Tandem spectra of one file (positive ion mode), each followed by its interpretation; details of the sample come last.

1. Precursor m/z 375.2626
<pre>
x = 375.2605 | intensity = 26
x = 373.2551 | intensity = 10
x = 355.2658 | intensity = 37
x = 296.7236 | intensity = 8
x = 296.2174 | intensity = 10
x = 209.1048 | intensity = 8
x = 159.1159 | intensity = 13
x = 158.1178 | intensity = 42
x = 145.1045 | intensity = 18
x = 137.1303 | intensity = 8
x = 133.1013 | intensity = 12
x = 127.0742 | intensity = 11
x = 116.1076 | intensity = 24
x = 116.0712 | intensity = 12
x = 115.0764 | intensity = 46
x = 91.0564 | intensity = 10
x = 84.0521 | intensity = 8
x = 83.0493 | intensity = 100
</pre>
Low-mass fragments fit 133.1013 C10H13+, 116.1076 C6H14NO+, 115.0764 C6H11O2+. RT = 2.9 min

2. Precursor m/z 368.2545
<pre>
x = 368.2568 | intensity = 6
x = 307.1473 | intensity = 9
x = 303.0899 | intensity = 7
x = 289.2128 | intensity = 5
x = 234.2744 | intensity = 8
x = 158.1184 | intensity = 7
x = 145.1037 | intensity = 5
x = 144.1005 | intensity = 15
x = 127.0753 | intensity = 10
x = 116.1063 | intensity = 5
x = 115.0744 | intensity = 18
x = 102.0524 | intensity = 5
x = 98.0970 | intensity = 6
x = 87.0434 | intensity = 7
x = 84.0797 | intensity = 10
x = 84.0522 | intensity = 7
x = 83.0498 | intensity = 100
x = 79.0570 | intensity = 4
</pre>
C19H34N3O4+; most likely C19H33N3O4 as [M+H]+. No structure assigned. A better scan would help confirm this. Estimated probability 0.75. RT = 3.0 min

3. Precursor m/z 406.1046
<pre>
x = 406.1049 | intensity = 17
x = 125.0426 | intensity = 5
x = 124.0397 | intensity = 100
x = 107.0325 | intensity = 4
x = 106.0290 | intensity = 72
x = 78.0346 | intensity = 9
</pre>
Low-mass fragments fit 78.0346 C5H4N+. Ranked ion formulas (unconfirmed): C16H19F3N3O4S+, score 0.65; C21H16N3O6+, score 0.25; C16H21N3NaO6S+, score 0.09. Top candidate: [M+H]+ of C16H18F3N3O4S. RT = 3.0 min

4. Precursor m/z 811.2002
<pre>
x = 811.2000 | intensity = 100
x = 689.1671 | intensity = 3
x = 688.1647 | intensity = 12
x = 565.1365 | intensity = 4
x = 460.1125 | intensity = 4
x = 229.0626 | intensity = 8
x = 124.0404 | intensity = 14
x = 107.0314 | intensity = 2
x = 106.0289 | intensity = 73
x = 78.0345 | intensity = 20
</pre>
Likely inositol hexanicotinate, O=C(OC1C(OC(=O)c2cccnc2)C(OC(=O)c2cccnc2)C(OC(=O)c2cccnc2)C(OC(=O)c2cccnc2)C1OC(=O)c1cccnc1)c1cccnc1 (C42H30N6O12, [M+H]+). Likely class: Carboxylic acids and derivatives. Estimated probability 0.80. RT = 3.0 min.
Chance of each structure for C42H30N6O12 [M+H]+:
- inositol hexanicotinate, O=C(OC1C(OC(=O)c2cccnc2)C(OC(=O)c2cccnc2)C(OC(=O)c2cccnc2)C(OC(=O)c2cccnc2)C1OC(=O)c1cccnc1)c1cccnc1, p=0.80
- not listed, p=0.20

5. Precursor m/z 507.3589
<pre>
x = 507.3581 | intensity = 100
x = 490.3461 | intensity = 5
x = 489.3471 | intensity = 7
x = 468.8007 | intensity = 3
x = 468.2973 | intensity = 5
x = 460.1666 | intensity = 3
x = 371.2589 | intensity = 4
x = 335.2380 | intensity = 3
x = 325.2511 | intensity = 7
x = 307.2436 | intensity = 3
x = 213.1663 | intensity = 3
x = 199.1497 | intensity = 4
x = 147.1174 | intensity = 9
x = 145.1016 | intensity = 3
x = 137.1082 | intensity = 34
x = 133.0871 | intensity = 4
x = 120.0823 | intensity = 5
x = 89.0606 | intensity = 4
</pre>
Low-mass fragments fit 147.1174 C11H15+, 137.1082 C8H13N2+, 89.0606 C4H9O2+. RT = 3.7 min

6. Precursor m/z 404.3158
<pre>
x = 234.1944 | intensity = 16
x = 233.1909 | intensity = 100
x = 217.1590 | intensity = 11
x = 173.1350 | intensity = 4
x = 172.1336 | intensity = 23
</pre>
Tentative composition C25H42NO3+. Estimated probability 0.71. RT = 3.8 min

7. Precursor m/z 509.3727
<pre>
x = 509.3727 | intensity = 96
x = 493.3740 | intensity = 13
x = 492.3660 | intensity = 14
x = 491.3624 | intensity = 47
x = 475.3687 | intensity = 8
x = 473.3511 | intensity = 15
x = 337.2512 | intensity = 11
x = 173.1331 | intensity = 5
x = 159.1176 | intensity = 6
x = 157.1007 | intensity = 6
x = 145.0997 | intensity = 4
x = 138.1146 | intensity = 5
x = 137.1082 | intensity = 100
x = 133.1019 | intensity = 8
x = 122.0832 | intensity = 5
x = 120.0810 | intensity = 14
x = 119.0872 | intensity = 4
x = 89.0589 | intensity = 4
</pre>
Mass differences fit H2O to 491.3624. Low-mass fragments fit 137.1082 C8H13N2+, 133.1019 C10H13+, 120.0810 C8H10N+. Ranked ion formulas (unconfirmed): C30H50N2NaO3+, score 0.25. RT = 4.0 min

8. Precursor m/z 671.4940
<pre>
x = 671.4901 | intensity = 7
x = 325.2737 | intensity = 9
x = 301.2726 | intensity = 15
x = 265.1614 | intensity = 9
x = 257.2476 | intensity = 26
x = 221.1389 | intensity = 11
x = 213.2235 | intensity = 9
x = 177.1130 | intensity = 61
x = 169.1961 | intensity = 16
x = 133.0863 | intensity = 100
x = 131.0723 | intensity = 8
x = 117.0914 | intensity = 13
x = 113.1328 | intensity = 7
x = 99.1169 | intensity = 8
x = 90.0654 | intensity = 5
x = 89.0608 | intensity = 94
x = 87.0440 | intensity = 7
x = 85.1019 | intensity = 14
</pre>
C34H71O12+; most likely C34H70O12 as [M+H]+. No structure assigned. Likely class: Organooxygen compounds. Estimated probability 0.77. RT = 4.5 min.
Chance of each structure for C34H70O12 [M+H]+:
- CCCCCCCCCCCCOCCOCCOCCOCCOCCOCCOCCOCCOCCOCCOCCO, p=0.40
- not listed, p=0.60

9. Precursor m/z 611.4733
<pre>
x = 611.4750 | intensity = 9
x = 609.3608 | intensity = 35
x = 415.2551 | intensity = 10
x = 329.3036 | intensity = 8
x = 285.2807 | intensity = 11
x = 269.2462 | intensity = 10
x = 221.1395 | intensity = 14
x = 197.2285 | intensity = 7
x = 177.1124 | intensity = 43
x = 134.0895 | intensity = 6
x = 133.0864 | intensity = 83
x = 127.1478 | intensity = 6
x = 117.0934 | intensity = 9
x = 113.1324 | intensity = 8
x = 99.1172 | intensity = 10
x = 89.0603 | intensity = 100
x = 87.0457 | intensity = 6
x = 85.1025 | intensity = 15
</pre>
Tentatively CCCCCCCCCCCCCCOCCOCCOCCOCCOCCOCCOCCOCCOCCO or a related isomer (C32H66O10, [M+H]+). Likely class: Organooxygen compounds. Estimated probability 0.51. RT = 5.2 min.
Chance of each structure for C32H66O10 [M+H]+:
- CCCCCCCCCCCCCCOCCOCCOCCOCCOCCOCCOCCOCCOCCO, p=0.40
- not listed, p=0.60

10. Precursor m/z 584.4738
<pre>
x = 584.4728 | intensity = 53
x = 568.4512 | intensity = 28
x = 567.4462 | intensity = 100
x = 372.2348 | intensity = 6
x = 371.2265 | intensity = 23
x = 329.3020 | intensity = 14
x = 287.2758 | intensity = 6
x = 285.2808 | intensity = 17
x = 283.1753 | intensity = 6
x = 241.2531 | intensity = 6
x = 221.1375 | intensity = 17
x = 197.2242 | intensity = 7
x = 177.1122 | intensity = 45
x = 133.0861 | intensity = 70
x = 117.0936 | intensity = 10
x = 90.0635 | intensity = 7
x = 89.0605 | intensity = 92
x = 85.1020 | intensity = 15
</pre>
Tentative composition C30H66NO9+. A better scan would help confirm this. Estimated probability 0.73. RT = 5.2 min

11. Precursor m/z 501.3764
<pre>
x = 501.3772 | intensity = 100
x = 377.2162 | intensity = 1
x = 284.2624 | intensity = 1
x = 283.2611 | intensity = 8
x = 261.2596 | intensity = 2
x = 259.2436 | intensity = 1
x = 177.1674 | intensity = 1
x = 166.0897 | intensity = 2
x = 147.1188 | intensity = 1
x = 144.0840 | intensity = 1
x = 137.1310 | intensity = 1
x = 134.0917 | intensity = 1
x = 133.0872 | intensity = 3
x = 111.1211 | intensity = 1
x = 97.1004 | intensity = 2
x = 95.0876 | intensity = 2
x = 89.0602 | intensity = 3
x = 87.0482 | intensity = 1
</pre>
Tentative composition C26H54NaO7+. This ion alone may not settle the call. RT = 5.2 min

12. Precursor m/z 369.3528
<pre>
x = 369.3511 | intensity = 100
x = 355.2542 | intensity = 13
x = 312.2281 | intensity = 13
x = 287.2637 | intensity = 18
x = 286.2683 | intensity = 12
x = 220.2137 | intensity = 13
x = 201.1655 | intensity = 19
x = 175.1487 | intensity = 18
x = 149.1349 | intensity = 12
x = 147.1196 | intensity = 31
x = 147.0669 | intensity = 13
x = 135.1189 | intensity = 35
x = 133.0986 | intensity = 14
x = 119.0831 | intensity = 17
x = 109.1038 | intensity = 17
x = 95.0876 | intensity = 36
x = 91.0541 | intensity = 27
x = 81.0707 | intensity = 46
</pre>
Low-mass fragments fit 91.0541 C7H7+, 81.0707 C6H9+. RT = 5.2 min

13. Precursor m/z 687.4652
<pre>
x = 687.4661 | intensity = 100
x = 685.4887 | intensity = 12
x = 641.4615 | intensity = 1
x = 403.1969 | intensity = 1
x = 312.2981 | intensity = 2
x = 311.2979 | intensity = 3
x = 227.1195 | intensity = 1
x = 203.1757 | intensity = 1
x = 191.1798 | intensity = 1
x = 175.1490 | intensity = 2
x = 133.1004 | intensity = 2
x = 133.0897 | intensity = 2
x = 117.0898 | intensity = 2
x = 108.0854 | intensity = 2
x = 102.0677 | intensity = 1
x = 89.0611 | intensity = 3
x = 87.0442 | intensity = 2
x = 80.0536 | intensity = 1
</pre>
Mass differences fit CH2O2 to 641.4615. Low-mass fragments fit 87.0442 C4H7O2+. RT = 6.6 min

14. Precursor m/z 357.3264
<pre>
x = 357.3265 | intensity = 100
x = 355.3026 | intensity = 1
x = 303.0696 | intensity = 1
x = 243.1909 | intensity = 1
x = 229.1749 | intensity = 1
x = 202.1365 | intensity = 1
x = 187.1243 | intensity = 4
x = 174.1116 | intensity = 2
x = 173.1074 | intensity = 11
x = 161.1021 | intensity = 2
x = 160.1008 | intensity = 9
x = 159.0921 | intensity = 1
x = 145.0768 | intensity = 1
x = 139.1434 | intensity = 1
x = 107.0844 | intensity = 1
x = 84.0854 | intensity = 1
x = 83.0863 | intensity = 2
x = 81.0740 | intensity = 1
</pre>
C24H41N2+; most likely C24H40N2 as [M+H]+. No structure assigned. Likely class: Benzimidazoles. Estimated probability 0.83. RT = 6.7 min.
Chance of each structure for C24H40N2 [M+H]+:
- 4,5-dimethyl-2-pentadecyl-1H-benzimidazole, CCCCCCCCCCCCCCCc1nc2c(C)c(C)ccc2[nH]1, p=0.06
- CCCCCCCCCCCCCCCc1nc2cc(C)c(C)cc2[nH]1 (in silico), p=0.05
- not listed, p=0.89

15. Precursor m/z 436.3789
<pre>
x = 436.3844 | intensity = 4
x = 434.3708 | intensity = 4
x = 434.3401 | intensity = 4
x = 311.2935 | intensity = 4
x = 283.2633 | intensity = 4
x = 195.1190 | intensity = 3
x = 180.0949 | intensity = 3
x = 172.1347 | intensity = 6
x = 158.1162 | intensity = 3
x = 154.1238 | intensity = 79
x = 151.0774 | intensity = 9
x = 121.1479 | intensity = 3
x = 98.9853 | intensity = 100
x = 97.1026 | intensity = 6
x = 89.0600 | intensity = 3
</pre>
C27H50NO3+; most likely C27H49NO3 as [M+H]+. No structure assigned. Much of the strong signal is not assigned to this ion. RT = 6.7 min

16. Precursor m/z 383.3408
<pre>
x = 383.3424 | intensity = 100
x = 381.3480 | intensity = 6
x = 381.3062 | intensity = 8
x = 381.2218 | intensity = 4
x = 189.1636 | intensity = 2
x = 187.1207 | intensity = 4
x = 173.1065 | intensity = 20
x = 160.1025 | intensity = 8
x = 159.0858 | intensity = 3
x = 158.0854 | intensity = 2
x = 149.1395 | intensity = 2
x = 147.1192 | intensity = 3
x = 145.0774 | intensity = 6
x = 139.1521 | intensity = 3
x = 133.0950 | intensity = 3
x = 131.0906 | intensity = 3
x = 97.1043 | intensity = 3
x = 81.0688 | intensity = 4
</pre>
Not annotated. RT = 7.1 min

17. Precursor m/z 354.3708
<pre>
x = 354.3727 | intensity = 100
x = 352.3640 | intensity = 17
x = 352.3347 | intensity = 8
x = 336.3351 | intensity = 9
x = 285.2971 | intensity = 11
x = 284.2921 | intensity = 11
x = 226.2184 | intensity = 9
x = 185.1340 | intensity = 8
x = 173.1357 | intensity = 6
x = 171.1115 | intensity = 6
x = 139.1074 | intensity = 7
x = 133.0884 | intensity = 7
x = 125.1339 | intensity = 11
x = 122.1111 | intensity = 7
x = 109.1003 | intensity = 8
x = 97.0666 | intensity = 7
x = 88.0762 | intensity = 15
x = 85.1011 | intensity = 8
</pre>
Low-mass fragments fit 125.1339 C9H17+, 88.0762 C4H10NO+, 85.1011 C6H13+. RT = 7.7 min

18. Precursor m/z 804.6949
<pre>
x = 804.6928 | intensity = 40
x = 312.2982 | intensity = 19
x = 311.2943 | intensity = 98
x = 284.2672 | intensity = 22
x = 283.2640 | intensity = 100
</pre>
Tentative composition C46H94NO9+. This ion alone may not settle the call. RT = 8.2 min

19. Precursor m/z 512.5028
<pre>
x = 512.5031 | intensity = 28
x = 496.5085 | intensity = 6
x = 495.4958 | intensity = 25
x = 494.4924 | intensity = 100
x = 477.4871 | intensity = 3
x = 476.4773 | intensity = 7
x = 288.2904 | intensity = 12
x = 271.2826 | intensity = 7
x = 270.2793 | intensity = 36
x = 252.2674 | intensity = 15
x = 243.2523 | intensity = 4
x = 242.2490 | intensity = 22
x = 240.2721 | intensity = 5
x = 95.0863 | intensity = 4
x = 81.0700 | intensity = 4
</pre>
Mass differences fit H2O to 494.4924. Composition C32H66NO3+; not identified further. A better scan would help confirm this. RT = 8.2 min

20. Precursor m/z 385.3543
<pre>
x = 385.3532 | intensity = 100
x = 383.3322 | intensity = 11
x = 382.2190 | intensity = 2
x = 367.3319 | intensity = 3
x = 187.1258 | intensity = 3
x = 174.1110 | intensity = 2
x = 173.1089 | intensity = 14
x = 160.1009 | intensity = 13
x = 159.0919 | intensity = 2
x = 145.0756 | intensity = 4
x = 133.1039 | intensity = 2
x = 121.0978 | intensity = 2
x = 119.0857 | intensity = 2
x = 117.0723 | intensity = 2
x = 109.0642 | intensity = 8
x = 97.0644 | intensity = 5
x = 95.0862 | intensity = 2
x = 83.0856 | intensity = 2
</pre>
Low-mass fragments fit 159.0919 C10H11N2+, 121.0978 C4H13N2O2+, 83.0856 C6H11+. RT = 8.6 min

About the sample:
Organism: Homo sapiens
Mass spectrometer: maXis
Study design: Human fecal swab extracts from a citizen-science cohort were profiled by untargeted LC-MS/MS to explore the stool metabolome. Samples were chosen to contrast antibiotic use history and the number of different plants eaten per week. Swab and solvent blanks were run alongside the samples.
Extract: 90% ethanol
Material: feces (swab extract)
Title: AMG 500 09202016
Tags: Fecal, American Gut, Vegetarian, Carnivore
